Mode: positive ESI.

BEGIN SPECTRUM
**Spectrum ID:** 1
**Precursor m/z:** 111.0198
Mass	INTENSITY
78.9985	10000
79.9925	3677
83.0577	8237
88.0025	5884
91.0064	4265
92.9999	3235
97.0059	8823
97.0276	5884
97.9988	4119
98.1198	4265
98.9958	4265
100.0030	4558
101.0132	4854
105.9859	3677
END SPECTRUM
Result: Best ion formula, uncertain: C2H8O3P+. A better scan would help confirm this. Much of the strong signal is not assigned to this ion. RT 529 s.

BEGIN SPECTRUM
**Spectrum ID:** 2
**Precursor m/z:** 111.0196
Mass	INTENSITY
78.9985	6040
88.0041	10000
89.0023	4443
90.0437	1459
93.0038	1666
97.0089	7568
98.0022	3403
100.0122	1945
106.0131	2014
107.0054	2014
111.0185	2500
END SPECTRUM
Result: Best ion formula, uncertain: C2H8O3P+. A better scan would help confirm this. Much of the strong signal is not assigned to this ion. RT 532 s.

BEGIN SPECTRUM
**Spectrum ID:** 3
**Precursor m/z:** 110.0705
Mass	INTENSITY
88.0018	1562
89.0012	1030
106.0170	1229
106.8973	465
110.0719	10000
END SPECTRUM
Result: Best ion formula, uncertain: C5H8N3+. A better scan would help confirm this. RT 544 s.

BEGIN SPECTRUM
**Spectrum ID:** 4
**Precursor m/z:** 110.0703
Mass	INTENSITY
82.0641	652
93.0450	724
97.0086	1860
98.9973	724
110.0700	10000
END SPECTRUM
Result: Ion formula C5H8N3+; adduct and structure open. A better scan would help confirm this. RT 547 s.

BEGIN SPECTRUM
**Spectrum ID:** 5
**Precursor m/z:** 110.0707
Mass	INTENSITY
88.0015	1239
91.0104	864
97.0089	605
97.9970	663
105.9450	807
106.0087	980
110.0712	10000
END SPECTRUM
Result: Ion formula C5H8N3+; adduct and structure open. A better scan would help confirm this. RT 549 s.

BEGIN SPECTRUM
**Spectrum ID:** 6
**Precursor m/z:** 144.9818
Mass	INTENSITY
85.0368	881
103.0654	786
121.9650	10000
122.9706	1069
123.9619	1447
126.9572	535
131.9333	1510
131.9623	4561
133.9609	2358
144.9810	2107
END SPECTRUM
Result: Reads as inorganic or metal-containing ion. Estimated probability 0.80. RT 556 s.

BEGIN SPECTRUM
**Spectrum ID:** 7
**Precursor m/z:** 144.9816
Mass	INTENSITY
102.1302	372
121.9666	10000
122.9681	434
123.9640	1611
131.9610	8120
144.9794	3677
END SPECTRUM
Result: Reads as inorganic or metal-containing ion. Estimated probability 0.80. RT 557 s.

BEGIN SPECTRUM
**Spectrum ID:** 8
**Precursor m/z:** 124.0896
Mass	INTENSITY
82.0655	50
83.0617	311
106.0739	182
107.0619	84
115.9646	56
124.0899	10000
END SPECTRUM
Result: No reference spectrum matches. Formula: undetermined. Neutral losses: NH3 to 107.0619. RT 583 s.

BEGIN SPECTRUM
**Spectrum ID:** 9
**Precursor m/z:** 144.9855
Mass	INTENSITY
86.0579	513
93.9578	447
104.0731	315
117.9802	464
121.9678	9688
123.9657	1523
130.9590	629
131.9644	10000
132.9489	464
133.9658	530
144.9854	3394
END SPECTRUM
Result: Reads as inorganic or metal-containing ion. A better scan would help confirm this. Estimated probability 0.70. RT 585 s.

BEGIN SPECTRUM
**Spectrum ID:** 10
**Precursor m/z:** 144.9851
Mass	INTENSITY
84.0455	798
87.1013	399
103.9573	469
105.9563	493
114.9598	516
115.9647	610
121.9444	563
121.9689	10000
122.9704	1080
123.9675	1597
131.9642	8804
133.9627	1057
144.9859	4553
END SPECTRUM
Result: Reads as inorganic or metal-containing ion. A better scan would help confirm this. Estimated probability 0.70. RT 586 s.

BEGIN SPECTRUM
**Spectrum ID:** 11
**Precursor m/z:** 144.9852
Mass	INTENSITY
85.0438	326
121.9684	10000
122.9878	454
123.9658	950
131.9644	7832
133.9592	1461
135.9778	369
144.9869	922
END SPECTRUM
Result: Probably not a sample metabolite as such: chromium adduct ion, CrC2H7NO3+. Estimated probability 0.86. RT 587 s.

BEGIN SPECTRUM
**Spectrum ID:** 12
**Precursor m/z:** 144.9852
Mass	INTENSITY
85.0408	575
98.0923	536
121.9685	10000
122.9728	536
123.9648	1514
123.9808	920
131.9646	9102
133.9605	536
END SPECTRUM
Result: Reads as inorganic or metal-containing ion. A better scan would help confirm this. Estimated probability 0.71. RT 588 s.

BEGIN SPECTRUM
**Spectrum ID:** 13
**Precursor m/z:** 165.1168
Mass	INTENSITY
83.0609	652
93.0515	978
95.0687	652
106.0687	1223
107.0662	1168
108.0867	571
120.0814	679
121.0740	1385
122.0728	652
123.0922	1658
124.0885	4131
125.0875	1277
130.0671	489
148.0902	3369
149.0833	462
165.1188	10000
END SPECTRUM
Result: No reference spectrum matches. Formula: undetermined. Neutral losses: NH3 to 148.0902. Low-mass fragments fit 120.0814 C8H10N+. RT 597 s.

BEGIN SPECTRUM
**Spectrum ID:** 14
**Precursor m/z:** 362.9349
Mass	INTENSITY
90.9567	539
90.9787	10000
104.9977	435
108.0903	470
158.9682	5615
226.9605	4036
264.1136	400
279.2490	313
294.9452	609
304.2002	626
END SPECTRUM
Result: Probably not a sample metabolite as such: salt cluster ion, C2H9O10SNa6+. Estimated probability 0.97. RT 600 s.

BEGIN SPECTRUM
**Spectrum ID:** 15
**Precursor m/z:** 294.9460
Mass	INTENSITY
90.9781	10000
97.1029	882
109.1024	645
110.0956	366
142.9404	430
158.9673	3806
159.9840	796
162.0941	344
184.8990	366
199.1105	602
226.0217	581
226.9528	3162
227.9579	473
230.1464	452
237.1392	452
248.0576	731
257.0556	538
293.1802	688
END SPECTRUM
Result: Reads as inorganic or metal-containing ion. Estimated probability 0.80. RT 600 s.

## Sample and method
Organism listed for the study: Homo sapiens
Acquired on: maXis
Setting: anaerobic
Medium: reinforced clostridial medium
Material: culture supernatant
Extract: SPE, 100% methanol elution
Strain: Peptoniphilus sp. F0131
Method: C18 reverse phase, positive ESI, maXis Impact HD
Title: HMP cultures full set
